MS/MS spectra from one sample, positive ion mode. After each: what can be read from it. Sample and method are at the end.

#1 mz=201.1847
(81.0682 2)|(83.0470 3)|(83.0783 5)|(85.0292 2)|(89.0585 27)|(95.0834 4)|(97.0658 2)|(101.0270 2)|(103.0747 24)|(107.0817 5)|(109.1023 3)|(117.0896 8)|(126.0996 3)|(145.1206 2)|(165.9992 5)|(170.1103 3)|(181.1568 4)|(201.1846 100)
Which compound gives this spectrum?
Likely formula C12H24O2 ([M+H]+, ion C12H25O2+). Likely class: Fatty Acyls. A better scan would help confirm this. (p = 0.92). Eluted at 6.2 min.
Peak assignments: 103.0747: C5H11O2+; 117.0896: C6H13O2+; 145.1206: C8H17O2+; 201.1846: C12H25O2+ (precursor)

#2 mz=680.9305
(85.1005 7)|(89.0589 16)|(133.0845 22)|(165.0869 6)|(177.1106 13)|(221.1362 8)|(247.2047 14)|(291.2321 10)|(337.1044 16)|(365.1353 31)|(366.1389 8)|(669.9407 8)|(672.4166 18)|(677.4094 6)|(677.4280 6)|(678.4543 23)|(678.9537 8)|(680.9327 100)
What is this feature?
Fragments with one fitting formula: 89.0589 C4H9O2+, 85.1005 C6H13+. Formula: undetermined. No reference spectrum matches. Eluted at 6.2 min.

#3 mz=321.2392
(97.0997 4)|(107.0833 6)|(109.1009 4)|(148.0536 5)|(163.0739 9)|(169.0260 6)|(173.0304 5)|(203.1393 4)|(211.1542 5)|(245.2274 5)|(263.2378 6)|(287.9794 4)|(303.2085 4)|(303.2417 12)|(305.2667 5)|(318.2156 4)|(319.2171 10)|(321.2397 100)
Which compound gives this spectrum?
Best ion formula, uncertain: C18H34NaO3+. A better scan would help confirm this. Eluted at 6.1 min.

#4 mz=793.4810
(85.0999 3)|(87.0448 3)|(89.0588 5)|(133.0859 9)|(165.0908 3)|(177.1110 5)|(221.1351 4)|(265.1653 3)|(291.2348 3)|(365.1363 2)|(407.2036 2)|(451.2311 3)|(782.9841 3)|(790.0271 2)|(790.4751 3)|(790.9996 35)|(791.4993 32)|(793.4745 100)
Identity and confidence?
Fragments with one fitting formula: 133.0859 C6H13O3+, 89.0588 C4H9O2+, 87.0448 C4H7O2+, 85.0999 C6H13+. Formula: undetermined. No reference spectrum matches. Eluted at 6.1 min.

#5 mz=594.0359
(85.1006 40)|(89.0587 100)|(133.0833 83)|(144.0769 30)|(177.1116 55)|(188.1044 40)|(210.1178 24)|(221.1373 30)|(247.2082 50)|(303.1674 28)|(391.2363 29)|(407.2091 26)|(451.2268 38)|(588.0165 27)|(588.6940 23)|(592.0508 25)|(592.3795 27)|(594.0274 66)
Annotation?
Fragments with one fitting formula: 89.0587 C4H9O2+, 85.1006 C6H13+. Formula: undetermined. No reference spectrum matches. Eluted at 6.1 min.

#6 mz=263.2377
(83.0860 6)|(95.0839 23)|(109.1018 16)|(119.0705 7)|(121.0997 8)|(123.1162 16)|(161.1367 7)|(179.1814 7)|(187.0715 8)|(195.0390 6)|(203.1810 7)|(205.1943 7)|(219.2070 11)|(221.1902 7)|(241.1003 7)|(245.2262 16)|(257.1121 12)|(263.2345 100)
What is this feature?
Ion formula C18H31O+; adduct and structure open. Eluted at 6.1 min.

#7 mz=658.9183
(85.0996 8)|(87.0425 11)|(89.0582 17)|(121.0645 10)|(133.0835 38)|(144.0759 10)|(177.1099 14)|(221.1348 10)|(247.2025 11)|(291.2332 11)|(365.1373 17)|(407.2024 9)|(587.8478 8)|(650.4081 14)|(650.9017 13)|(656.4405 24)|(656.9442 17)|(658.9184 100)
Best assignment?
Fragments with one fitting formula: 89.0582 C4H9O2+, 87.0425 C4H7O2+, 85.0996 C6H13+. Formula: undetermined. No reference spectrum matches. Eluted at 6.2 min.

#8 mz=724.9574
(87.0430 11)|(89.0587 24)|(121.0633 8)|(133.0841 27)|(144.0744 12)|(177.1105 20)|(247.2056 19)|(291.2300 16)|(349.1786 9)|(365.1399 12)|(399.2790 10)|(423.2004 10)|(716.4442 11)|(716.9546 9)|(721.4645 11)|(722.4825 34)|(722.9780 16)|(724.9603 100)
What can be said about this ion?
Fragments with one fitting formula: 89.0587 C4H9O2+, 87.0430 C4H7O2+. Formula: undetermined. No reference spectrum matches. Eluted at 6.1 min.

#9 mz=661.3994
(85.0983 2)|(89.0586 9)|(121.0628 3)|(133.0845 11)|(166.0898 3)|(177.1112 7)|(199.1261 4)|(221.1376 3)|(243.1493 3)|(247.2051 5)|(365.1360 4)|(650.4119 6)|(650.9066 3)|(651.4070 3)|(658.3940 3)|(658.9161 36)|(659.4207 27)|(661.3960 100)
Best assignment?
Best ion formula, uncertain: C30H61O15+. Eluted at 6.2 min.

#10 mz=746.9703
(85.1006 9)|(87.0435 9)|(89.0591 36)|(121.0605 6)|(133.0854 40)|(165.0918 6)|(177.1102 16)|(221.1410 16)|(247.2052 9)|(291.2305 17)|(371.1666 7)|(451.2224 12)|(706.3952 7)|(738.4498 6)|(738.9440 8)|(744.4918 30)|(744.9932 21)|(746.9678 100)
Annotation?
Fragments with one fitting formula: 89.0591 C4H9O2+, 87.0435 C4H7O2+, 85.1006 C6H13+. Formula: undetermined. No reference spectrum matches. Eluted at 6.1 min.

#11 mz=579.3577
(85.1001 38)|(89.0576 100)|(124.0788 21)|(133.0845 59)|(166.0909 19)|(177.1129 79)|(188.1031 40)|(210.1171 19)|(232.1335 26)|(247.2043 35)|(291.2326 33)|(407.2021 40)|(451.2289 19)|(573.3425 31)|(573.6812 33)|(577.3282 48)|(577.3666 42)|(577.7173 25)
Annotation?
Fragments with one fitting formula: 85.1001 C6H13+. Formula: undetermined. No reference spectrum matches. Eluted at 6.1 min.

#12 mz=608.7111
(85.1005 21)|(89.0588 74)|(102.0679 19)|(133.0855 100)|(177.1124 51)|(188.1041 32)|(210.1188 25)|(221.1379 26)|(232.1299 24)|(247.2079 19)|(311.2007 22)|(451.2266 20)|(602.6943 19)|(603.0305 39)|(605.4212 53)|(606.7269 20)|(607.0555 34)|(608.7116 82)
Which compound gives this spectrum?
Fragments with one fitting formula: 89.0588 C4H9O2+, 85.1005 C6H13+. Formula: undetermined. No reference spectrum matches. Eluted at 6.1 min.

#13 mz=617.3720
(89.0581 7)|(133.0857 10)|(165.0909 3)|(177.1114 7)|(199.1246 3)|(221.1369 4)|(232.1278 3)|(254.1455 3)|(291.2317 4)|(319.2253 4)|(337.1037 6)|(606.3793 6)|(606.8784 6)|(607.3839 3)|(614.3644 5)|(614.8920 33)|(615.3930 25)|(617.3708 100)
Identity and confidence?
Formula: undetermined. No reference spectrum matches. Eluted at 6.2 min.

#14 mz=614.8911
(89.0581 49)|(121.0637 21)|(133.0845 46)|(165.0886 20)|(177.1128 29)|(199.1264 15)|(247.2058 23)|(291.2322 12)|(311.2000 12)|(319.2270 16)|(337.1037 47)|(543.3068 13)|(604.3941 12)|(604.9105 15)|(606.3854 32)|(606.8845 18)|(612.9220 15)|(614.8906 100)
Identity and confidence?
Formula: undetermined. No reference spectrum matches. Eluted at 6.2 min.

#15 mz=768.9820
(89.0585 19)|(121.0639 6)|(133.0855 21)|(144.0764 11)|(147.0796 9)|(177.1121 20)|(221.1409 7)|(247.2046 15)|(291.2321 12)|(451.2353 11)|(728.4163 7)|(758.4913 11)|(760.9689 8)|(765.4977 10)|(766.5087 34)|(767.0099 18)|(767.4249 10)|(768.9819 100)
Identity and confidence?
Fragments with one fitting formula: 89.0585 C4H9O2+. Formula: undetermined. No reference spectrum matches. Eluted at 6.1 min.

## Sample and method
Source: Homo sapiens
MS platform: maXis
Material: feces
Dataset: Danone fermentation study
Keywords: fecal, fermentation, fermented foods
